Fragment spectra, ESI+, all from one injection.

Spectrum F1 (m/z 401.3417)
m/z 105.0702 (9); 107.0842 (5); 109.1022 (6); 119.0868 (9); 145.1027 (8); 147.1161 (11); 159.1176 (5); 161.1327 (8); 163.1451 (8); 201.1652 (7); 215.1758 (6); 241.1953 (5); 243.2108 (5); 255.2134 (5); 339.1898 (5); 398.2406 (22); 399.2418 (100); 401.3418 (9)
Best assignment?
Tentative composition C27H45O2+. Much of the strong signal is not assigned to this ion. tR 377 s.

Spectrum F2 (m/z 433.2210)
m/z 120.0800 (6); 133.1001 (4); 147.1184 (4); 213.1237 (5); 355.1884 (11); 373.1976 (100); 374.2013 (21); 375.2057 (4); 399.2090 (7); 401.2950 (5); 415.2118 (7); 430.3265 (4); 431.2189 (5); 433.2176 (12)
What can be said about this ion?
The ion is C22H34NaO7+. This scan alone may not settle the call. tR 327 s.

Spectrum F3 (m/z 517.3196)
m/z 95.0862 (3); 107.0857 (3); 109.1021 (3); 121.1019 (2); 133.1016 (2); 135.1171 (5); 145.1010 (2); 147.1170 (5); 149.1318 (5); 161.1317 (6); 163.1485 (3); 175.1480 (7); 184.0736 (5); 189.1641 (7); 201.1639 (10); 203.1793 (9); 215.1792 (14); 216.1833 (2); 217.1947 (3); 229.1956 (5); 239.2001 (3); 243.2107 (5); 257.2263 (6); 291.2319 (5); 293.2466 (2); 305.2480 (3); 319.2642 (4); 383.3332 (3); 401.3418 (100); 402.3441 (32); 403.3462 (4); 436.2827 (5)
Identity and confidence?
C27H49O7S+; most likely C27H48O7S as [M+H]+. No structure assigned. tR 376 s.

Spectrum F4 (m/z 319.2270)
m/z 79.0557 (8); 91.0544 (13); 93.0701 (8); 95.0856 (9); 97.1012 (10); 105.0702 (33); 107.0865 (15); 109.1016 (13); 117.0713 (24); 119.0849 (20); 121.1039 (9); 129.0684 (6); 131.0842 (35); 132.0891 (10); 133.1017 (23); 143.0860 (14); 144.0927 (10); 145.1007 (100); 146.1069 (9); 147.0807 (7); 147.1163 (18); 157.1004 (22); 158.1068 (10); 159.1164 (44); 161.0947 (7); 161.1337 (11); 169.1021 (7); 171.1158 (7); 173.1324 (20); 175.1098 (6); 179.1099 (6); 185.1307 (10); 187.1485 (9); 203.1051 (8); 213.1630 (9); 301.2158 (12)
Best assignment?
C20H31O3+; most likely C20H30O3 as [M+H]+. No structure assigned. Estimated probability 0.81. tR 347 s.
Peak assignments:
91.0544 C7H7+
93.0701 C7H9+
95.0856 C7H11+
97.1012 C7H13+
105.0702 C8H9+
107.0865 C8H11+
109.1016 C8H13+
119.0849 C9H11+
133.1017 C10H13+ (C10H18O3 lost)
143.0860 C11H11+ (C9H20O3 lost)
144.0927 C11H12+•
145.1007 C11H13+ (C9H18O3 lost)
147.0807 C10H11O+ (C10H20O2 lost)
147.1163 C11H15+ (C9H16O3 lost)
157.1004 C12H13+ (C8H18O3 lost)
159.1164 C12H15+ (C8H16O3 lost)
169.1021 C13H13+ (C7H18O3 lost)
173.1324 C13H17+ (C7H14O3 lost)
187.1485 C14H19+ (C6H12O3 lost)
301.2158 C20H29O2+ (H2O lost)

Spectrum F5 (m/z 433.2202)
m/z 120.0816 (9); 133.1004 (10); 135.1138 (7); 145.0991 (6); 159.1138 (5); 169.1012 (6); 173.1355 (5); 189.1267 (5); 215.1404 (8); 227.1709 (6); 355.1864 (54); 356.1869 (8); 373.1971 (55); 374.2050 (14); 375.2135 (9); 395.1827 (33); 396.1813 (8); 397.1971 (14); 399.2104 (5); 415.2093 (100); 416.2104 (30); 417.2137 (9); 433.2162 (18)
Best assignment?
C22H34NaO7+; most likely C22H34O7 as [M+Na]+. No structure assigned. tR 337 s.

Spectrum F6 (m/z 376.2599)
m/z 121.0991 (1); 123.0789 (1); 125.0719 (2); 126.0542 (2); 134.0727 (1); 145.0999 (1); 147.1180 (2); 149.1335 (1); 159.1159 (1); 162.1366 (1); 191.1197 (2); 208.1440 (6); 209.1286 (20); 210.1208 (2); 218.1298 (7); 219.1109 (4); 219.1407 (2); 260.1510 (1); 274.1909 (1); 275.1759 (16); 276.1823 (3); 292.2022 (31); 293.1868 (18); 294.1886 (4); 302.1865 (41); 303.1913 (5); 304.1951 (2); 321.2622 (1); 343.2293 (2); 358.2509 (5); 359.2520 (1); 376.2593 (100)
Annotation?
Tentatively CC(C)(C)C(=O)Nc1cc(NC(=O)C(C)(C)C)cc(NC(=O)C(C)(C)C)c1 (C21H33N3O3, [M+H]+). Class: Benzene and substituted derivatives. Estimated probability 0.70. tR 371 s.
Peak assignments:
125.0719 C6H9N2O+
126.0542 C6H8NO2+
208.1440 C11H18N3O+ (C10H16O2 lost)
209.1286 C11H17N2O2+ (C10H17NO lost)
218.1298 C12H16N3O+ (C9H18O2 lost)
275.1759 C16H23N2O2+ (C5H11NO lost)
292.2022 C16H26N3O2+ (C5H8O lost)
293.1868 C16H25N2O3+ (C5H9N lost)
302.1865 C17H24N3O2+ (C4H10O lost)
376.2593 precursor
Chance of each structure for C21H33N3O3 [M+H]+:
CC(C)(C)C(=O)Nc1cc(NC(=O)C(C)(C)C)cc(NC(=O)C(C)(C)C)c1: 0.70
something else: 0.30

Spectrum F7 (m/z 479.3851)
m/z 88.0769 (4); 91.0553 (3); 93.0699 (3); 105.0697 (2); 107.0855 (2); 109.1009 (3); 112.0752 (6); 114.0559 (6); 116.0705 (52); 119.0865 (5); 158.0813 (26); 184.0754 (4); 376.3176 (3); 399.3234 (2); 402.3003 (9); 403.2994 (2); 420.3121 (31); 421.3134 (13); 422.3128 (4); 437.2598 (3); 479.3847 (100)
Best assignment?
Tentative composition C28H51N2O4+. Estimated probability 0.88. tR 362 s.
Peak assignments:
93.0699 C7H9+
105.0697 C8H9+
107.0855 C8H11+
109.1009 C8H13+
112.0752 C6H10NO+
114.0559 C5H8NO2+
116.0705 C5H10NO2+
119.0865 C9H11+
158.0813 C7H12NO3+
184.0754 C12H10NO+
399.3234 C22H43N2O4+ (C6H8 lost)
402.3003 C25H40NO3+ (C3H11NO lost)
420.3121 C25H42NO4+ (C3H9N lost)
479.3847 precursor

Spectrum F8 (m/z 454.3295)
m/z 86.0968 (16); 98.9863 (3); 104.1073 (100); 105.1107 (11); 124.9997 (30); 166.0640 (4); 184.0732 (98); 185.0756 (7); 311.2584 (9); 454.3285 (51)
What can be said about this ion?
Probably LPC O-14:0, C22H48NO6P, as [M+H]+. Estimated probability 0.80. tR 379 s.
Peak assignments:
86.0968 C5H12N+
104.1073 C5H14NO+
124.9997 C2H6O4P+
184.0732 C5H15NO4P+
311.2584 C19H35O3+ (C3H14NO3P lost)
454.3285 precursor

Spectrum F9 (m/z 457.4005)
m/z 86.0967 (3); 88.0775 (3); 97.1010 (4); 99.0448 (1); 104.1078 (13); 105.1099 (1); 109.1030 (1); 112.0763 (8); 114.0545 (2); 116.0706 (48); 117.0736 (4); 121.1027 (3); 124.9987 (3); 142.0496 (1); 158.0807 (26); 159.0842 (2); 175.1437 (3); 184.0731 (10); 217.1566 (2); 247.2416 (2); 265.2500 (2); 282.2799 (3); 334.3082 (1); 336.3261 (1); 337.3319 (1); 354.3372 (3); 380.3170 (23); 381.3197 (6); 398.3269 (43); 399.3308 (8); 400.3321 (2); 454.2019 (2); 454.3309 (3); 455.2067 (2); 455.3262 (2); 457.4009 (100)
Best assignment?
Neutral losses: C3H9N to 398.3269. Low-mass fragments fit 116.0706 C5H10NO2+, 112.0763 C6H10NO+, 97.1010 C7H13+, 86.0967 C5H12N+. tR 384 s.

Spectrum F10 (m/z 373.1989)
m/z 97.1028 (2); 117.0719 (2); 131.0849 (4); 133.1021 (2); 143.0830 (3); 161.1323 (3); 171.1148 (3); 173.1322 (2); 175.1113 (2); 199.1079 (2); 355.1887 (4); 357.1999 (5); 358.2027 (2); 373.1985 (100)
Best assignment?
The ion is C20H30NaO5+. Estimated probability 0.92. tR 338 s.
Peak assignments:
131.0849 C10H11+
133.1021 C10H13+
161.1323 C12H17+
173.1322 C13H17+
175.1113 C12H15O+ (C8H15NaO4 lost)
355.1887 C20H28NaO4+ (H2O lost)
373.1985 precursor

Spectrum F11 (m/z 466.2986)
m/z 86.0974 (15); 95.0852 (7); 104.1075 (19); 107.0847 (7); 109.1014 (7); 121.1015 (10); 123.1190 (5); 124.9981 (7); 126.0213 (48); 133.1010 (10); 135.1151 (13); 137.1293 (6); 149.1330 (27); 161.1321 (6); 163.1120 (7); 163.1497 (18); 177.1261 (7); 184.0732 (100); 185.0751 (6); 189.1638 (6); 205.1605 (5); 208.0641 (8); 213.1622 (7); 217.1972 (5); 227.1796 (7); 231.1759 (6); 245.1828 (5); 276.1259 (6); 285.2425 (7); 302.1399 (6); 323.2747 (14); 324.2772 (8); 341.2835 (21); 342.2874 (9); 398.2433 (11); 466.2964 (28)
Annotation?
Low-mass fragments fit 163.1120 C11H15O+, 161.1321 C12H17+, 149.1330 C11H17+, 133.1010 C10H13+, 121.1015 C9H13+, 109.1014 C8H13+, 104.1075 C5H14NO+, 95.0852 C7H11+. Often a marker: 104.1075 (choline); isomers are possible. tR 377 s.

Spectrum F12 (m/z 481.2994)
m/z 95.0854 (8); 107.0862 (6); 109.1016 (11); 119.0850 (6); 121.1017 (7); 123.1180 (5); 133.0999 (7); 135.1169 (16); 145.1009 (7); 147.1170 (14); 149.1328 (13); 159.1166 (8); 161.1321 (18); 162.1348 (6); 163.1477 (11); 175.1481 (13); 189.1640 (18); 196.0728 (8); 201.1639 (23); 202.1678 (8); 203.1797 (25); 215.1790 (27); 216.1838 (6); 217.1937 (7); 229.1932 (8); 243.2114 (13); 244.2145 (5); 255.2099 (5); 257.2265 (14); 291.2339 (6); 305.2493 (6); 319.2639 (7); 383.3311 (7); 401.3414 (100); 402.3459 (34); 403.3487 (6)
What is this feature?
C27H45O5S+; most likely C27H48O7S as [M+H-2H2O]+. No structure assigned. Class: Steroids and steroid derivatives. Estimated probability 0.82. tR 373 s.
Peak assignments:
95.0854 C7H11+
107.0862 C8H11+
109.1016 C8H13+
119.0850 C9H11+
121.1017 C9H13+
135.1169 C10H15+
145.1009 C11H13+
147.1170 C11H15+
149.1328 C11H17+
159.1166 C12H15+
161.1321 C12H17+
163.1477 C12H19+
175.1481 C13H19+
189.1640 C14H21+
201.1639 C15H21+
203.1797 C15H23+
215.1790 C16H23+
243.2114 C18H27+
257.2265 C19H29+
319.2639 C21H35O2+ (C6H10O3S lost)
383.3311 C27H43O+ (H2O4S lost)
401.3414 C27H45O2+ (SO3 lost)

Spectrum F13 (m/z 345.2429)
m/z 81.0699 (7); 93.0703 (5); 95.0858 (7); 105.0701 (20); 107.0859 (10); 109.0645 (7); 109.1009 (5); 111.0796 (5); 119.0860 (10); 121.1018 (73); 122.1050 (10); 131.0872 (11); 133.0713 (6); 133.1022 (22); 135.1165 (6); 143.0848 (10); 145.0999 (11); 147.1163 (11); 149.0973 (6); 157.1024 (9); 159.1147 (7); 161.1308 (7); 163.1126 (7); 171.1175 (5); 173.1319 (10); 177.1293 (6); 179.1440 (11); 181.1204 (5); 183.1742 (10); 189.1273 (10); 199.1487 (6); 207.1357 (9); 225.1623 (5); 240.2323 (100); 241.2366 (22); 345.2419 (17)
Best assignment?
The ion is C22H33O3+. Estimated probability 0.99. tR 335 s.
Peak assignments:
81.0699 C6H9+
93.0703 C7H9+
95.0858 C7H11+
105.0701 C8H9+
107.0859 C8H11+
109.0645 C7H9O+
109.1009 C8H13+
111.0796 C7H11O+
119.0860 C9H11+
121.1018 C9H13+
133.1022 C10H13+
135.1165 C10H15+
143.0848 C11H11+
147.1163 C11H15+ (C11H18O3 lost)
163.1126 C11H15O+ (C11H18O2 lost)
171.1175 C13H15+ (C9H18O3 lost)
173.1319 C13H17+ (C9H16O3 lost)
179.1440 C12H19O+ (C10H14O2 lost)
183.1742 C12H23O+ (C10H10O2 lost)
189.1273 C13H17O+ (C9H16O2 lost)
199.1487 C15H19+ (C7H14O3 lost)
345.2419 precursor

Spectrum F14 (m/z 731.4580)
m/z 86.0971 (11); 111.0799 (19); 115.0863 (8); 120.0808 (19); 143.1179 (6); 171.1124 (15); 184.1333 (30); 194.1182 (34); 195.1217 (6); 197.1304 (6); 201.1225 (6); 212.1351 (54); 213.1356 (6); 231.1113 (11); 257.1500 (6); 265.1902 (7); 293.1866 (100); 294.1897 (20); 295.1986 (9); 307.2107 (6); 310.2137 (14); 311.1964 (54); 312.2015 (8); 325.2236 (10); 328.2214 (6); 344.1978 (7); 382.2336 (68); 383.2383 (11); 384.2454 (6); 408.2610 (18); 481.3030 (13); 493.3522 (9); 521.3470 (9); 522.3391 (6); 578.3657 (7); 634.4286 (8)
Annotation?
Low-mass fragments fit 143.1179 C7H15N2O+, 120.0808 C8H10N+, 115.0863 C5H11N2O+. Often a marker: 120.0808 (phenylalanine immonium); isomers are possible. tR 349 s.

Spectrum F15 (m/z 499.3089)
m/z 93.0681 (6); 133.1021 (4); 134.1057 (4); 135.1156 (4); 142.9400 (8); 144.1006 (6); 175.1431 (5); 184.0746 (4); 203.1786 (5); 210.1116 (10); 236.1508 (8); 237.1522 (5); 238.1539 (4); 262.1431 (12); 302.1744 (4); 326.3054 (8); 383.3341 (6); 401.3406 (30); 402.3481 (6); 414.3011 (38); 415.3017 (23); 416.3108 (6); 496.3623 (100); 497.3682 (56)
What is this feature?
The ion is C27H47O6S+. This scan alone may not settle the call. Much of the strong signal is not assigned to this ion. tR 379 s.

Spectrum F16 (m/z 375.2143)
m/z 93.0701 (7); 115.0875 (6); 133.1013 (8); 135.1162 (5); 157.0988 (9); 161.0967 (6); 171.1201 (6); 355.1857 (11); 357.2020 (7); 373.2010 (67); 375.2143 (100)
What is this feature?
The ion is C20H32NaO5+. This scan alone may not settle the call. tR 340 s.

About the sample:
Organism: Kyphosus vaigiensis
Acquired on: maXis
Preparation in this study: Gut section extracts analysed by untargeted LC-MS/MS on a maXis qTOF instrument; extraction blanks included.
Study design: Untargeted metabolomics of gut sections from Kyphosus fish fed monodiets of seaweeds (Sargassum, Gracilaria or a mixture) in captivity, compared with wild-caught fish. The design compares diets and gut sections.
Material: hindgut
Treatment: wild diet
Setting: wild-caught
Title: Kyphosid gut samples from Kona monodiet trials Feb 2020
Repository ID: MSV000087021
